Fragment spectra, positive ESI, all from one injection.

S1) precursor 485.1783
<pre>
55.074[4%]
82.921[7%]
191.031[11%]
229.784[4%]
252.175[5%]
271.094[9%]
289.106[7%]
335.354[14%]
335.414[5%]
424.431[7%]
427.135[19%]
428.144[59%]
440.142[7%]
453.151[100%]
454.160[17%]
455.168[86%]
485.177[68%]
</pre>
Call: Likely formula C24H30O9 ([M+Na]+, ion C24H30NaO9+). (p = 0.87). RT 4.2 min.
Fragment ions: 485.177 C24H30NaO9+ precursor; 455.168 C23H28NaO8+ loss of CH2O; 454.160 C23H27NaO8+•; 453.151 C23H26NaO8+ loss of CH4O; 428.144 C21H25NaO8+•; 427.135 C21H24NaO8+ loss of C3H6O; 271.094 C14H16NaO4+; 191.031 C8H8NaO4+

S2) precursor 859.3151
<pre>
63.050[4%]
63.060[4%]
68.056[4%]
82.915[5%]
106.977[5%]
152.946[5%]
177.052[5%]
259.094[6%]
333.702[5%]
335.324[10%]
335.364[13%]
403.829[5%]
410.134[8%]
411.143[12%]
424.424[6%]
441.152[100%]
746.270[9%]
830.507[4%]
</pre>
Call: Tentative composition C44H52NaO16+. (p = 0.51). RT 4.7 min.
Fragment ions: 441.152 C22H26NaO8+; 259.094 C13H16NaO4+; 177.052 C8H10NaO3+

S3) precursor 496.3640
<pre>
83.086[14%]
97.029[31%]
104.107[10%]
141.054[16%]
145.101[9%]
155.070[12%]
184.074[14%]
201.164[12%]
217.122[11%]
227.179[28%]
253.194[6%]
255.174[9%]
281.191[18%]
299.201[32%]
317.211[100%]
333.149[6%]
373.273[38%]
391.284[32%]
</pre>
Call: Tentative composition C28H50NO6+. Some main peaks are unassigned, so the spectrum may be mixed. RT 7.4 min.

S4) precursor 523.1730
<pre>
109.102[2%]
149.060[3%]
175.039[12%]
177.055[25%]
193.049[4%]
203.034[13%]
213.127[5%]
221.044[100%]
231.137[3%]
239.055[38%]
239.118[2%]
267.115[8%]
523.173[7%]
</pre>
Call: Candidate ion formulas, none certain: C30H28NaO7+, score 0.11. RT 7.4 min.

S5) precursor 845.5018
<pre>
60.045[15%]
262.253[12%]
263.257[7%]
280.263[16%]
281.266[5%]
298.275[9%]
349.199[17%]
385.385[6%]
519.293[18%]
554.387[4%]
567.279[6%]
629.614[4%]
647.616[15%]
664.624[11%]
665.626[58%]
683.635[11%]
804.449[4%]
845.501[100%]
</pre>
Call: Small ions: 60.045 C2H6NO+. RT 7.7 min.

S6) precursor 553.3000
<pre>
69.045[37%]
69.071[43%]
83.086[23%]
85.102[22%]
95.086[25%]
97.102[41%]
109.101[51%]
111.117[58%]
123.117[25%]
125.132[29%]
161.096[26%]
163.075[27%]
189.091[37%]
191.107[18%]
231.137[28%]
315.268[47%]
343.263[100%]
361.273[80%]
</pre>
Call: Tentative composition C29H45O10+. (p = 0.54). RT 7.8 min.
Fragment ions: 361.273 C23H37O3+; 343.263 C23H35O2+; 315.268 C22H35O+; 231.137 C15H19O2+; 191.107 C12H15O2+; 189.091 C12H13O2+; 163.075 C10H11O2+; 161.096 C11H13O+; 125.132 C9H17+; 123.117 C9H15+; 111.117 C8H15+; 109.101 C8H13+; 97.102 C7H13+; 95.086 C7H11+; 85.102 C6H13+; 83.086 C6H11+; 69.071 C5H9+

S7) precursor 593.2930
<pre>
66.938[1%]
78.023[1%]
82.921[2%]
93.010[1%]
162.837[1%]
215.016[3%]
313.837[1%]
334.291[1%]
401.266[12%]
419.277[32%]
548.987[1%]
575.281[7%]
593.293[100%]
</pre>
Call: Candidate ion formulas, none certain: C33H39F2N4O4+, score 0.10. Mass differences fit H2O to 575.281. RT 7.8 min.

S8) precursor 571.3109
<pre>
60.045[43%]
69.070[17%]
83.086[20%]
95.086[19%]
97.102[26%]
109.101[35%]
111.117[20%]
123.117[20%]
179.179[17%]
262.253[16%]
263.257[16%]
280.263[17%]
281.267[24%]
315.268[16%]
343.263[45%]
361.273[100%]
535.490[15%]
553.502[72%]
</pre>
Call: Tentative composition C29H47O11+. (p = 0.53). RT 7.8 min.
Fragment ions: 361.273 C23H37O3+; 343.263 C23H35O2+; 315.268 C22H35O+; 179.179 C13H23+; 123.117 C9H15+; 111.117 C8H15+; 109.101 C8H13+; 97.102 C7H13+; 95.086 C7H11+; 83.086 C6H11+; 69.070 C5H9+

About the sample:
Sample origin: Vaccinium angustifolium
Mass spectrometer: Orbitrap Fusion
Study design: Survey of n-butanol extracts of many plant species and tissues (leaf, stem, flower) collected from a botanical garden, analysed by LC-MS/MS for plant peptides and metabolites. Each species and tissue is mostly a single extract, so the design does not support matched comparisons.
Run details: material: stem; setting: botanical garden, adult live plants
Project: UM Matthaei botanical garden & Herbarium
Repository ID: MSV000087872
